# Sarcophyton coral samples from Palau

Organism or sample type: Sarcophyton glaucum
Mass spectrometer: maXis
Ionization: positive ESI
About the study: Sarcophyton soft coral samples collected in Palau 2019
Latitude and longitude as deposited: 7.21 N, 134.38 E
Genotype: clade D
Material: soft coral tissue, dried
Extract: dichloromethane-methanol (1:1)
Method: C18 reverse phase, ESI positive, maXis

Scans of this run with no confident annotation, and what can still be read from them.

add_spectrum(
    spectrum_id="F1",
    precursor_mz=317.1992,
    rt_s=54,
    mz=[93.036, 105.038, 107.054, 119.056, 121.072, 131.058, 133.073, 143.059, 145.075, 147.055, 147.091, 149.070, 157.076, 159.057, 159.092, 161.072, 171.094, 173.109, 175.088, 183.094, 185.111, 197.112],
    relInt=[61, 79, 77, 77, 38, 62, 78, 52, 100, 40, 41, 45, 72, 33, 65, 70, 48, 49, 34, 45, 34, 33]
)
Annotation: Not annotated.

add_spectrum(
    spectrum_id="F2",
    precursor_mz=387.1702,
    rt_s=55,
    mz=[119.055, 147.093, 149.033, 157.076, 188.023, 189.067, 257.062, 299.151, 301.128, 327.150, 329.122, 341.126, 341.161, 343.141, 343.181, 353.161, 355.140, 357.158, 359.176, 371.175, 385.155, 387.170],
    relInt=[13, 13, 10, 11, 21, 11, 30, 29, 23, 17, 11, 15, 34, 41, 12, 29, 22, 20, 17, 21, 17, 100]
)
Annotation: Ion formula probably C24H23N2O3+. A better scan would help confirm this.

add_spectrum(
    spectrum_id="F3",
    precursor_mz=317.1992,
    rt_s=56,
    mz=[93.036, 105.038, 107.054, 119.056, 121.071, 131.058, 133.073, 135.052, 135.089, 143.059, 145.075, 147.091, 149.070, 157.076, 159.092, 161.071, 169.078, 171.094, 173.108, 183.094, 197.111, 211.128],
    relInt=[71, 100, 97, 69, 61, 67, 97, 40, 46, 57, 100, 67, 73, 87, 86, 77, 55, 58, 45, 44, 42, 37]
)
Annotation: No annotation.

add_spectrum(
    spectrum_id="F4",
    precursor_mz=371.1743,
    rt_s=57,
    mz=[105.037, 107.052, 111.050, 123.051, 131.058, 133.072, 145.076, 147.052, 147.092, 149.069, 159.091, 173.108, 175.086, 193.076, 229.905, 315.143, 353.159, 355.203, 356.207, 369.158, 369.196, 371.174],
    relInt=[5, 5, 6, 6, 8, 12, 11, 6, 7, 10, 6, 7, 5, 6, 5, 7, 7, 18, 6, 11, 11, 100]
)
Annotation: Low-mass fragments fit 145.076 C9H9N2+.

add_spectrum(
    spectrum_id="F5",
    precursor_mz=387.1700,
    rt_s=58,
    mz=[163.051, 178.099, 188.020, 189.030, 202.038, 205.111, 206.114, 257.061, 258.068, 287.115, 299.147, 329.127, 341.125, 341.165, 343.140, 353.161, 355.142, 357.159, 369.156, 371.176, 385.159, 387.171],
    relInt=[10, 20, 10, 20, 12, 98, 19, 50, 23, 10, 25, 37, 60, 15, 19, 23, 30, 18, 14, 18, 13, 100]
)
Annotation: Reads as calcium adduct ion (CaC18H30NO4Na+). (p = 0.61)

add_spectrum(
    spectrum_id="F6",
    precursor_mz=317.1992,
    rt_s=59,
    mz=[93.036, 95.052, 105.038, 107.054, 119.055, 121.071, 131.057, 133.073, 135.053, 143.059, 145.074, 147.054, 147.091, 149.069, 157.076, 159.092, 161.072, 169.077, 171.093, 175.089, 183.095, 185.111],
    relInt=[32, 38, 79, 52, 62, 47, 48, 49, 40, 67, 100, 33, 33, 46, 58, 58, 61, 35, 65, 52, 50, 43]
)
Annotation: Not annotated.

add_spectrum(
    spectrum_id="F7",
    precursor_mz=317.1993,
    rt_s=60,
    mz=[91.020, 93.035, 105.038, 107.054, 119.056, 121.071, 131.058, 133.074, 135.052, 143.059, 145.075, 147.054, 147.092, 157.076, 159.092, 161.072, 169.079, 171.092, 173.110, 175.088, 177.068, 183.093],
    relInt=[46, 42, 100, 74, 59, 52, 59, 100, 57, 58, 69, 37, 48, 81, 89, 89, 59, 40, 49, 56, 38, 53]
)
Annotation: Low-mass fragments fit 145.075 C9H9N2+.

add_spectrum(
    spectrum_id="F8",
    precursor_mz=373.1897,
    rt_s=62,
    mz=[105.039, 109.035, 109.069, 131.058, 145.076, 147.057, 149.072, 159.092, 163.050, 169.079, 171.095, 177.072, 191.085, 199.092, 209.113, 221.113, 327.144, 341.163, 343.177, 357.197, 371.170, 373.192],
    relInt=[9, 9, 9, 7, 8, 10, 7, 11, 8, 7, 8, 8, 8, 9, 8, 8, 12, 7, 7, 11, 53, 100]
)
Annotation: Neutral losses: CH2O to 343.177, CH4O to 341.163. Low-mass fragments fit 145.076 C9H9N2+.

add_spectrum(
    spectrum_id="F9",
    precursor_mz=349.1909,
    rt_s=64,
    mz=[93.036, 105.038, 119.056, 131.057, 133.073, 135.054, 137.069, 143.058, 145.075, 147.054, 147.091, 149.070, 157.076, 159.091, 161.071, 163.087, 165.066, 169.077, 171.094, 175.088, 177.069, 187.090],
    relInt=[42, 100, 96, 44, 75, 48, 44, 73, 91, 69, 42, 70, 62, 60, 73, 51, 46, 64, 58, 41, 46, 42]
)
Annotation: Unknown.

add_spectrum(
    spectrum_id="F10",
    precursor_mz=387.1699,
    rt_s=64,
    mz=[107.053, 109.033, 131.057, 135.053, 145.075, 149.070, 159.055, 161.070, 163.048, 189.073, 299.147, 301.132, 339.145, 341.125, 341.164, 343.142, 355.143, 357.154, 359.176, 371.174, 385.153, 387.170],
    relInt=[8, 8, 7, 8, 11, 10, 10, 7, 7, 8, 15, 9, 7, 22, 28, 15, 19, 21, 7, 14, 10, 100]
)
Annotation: Neutral losses: CH4O to 355.143, CH2O2 to 341.164.

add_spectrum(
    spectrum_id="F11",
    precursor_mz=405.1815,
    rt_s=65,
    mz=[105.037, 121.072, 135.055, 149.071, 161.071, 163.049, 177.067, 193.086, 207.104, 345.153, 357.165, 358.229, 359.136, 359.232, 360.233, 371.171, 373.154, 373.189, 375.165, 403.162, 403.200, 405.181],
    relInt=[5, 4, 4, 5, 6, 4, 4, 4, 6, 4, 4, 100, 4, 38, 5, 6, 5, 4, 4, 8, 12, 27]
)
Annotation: Ion formula probably C24H25N2O4+. A better scan would help confirm this. Much of the strong signal is not assigned to this ion.

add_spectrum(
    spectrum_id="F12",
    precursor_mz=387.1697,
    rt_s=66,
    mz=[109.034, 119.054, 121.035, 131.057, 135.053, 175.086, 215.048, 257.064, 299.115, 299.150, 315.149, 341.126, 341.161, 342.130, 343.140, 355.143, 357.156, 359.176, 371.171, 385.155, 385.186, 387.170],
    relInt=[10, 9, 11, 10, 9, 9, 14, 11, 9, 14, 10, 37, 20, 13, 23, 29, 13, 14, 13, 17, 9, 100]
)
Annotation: Neutral losses: CH4O to 355.143, C2H6O to 341.126.

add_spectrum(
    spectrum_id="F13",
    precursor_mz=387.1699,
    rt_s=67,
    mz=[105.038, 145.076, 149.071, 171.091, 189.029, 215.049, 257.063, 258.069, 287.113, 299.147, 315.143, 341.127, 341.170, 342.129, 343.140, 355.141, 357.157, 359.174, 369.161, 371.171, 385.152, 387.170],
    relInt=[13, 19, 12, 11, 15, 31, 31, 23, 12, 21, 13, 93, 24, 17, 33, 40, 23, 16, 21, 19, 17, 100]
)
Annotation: Neutral losses: CO to 359.174, C2H6O to 341.127. Low-mass fragments fit 145.076 C9H9N2+.

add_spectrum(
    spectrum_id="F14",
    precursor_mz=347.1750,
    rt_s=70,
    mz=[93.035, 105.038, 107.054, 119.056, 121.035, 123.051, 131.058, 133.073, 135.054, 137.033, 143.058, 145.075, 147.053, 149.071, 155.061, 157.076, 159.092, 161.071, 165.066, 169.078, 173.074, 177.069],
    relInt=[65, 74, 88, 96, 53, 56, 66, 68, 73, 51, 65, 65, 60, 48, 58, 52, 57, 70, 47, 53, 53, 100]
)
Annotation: Not annotated.

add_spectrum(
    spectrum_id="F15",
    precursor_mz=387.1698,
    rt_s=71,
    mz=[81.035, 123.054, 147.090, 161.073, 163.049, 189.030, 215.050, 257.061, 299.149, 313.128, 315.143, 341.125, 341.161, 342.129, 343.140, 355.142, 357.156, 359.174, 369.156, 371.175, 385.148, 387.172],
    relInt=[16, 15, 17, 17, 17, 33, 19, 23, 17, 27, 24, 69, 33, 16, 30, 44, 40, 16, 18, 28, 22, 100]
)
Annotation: Neutral losses: CO to 359.174, CH4O to 355.142.

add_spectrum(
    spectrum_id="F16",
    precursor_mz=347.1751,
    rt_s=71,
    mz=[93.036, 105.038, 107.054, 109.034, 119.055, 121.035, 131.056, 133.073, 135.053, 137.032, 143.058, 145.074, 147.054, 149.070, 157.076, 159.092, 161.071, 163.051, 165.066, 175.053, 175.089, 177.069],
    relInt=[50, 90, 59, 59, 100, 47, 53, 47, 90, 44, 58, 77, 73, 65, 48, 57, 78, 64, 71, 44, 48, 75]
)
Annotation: Not annotated.

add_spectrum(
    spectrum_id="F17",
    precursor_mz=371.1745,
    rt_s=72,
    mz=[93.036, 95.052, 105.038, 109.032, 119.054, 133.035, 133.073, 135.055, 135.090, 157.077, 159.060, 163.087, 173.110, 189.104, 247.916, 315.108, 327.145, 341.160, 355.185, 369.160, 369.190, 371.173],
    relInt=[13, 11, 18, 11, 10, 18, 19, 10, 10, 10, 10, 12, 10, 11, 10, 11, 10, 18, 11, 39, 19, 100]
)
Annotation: Unknown.

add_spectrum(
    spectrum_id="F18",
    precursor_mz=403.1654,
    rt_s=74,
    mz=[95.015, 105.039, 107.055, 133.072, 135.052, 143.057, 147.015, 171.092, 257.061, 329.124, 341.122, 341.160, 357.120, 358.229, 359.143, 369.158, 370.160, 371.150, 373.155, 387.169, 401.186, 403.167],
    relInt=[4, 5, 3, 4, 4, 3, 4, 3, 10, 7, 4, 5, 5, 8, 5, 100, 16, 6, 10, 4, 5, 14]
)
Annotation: Ranked ion formulas (unconfirmed): C16H27N4O6S+ (score 0.17, explains 56%). Neutral losses: CH2O to 373.155.

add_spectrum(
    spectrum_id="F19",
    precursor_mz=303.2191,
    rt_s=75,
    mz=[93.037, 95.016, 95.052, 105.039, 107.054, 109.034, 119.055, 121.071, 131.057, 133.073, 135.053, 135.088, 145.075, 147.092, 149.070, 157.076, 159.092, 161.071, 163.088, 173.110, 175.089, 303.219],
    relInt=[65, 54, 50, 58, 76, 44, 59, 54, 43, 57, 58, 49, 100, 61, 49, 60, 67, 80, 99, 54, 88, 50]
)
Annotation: Unknown.

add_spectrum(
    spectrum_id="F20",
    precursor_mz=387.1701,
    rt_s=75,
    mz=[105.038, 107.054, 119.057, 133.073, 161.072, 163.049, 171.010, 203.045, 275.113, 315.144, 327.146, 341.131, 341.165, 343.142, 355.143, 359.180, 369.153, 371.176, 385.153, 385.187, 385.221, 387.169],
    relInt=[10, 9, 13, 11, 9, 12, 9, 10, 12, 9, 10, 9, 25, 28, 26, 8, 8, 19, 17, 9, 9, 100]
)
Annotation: Neutral losses: CH4O to 355.143, CH2O2 to 341.165.

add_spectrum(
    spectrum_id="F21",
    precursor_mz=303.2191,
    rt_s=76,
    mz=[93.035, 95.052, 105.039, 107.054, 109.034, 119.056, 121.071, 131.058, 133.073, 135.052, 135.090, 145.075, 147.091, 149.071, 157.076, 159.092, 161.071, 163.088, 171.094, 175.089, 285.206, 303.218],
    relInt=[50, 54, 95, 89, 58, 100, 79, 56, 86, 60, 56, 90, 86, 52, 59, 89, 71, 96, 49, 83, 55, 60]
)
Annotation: No annotation.

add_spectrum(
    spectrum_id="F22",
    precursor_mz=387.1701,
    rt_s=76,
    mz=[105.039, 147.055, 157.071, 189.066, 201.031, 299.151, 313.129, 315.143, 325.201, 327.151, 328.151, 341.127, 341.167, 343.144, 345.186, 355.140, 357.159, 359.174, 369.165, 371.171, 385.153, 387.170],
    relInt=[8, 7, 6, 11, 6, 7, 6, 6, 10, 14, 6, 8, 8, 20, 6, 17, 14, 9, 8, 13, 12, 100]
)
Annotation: Neutral losses: CO to 359.174, CH2O to 357.159, C2H6O to 341.127.
